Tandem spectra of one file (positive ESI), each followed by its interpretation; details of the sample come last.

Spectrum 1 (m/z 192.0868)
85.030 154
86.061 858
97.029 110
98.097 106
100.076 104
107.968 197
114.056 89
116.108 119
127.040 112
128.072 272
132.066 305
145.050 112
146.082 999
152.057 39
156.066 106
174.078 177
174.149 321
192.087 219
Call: Small ions: 146.082 C6H12NO3+, 132.066 C5H10NO3+, 128.072 C6H10NO2+, 116.108 C6H14NO+, 114.056 C5H8NO2+, 100.076 C5H10NO+, 86.061 C4H8NO+, 85.030 C4H5O2+. It comes off at 5.6 min.

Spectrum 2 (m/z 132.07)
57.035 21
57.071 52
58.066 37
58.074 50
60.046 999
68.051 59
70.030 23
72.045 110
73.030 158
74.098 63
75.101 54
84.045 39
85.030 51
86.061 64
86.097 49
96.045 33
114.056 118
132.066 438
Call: No confident match or formula. It comes off at 5.7 min.

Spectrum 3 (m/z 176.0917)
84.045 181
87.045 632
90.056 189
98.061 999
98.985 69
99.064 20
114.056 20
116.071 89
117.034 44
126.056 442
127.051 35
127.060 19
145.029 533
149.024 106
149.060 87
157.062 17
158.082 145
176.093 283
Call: Small ions: 116.071 C5H10NO2+, 98.061 C5H8NO+, 90.056 C3H8NO2+, 87.045 C4H7O2+, 84.045 C4H6NO+. Often a marker: 84.045 (glutamate or glutamine fragment); isomers are possible. It comes off at 5.7 min.

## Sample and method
Acquired on: Q Exactive
Preparation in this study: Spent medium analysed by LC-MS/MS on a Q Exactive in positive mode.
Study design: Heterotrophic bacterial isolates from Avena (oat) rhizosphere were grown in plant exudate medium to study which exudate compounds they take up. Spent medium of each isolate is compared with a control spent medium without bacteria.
Run type: medium control
Method: Q Exactive, positive mode, LC-MS/MS
Treatment: no bacteria (control)
Material: spent medium
Title: Avena isolates exudates uptake
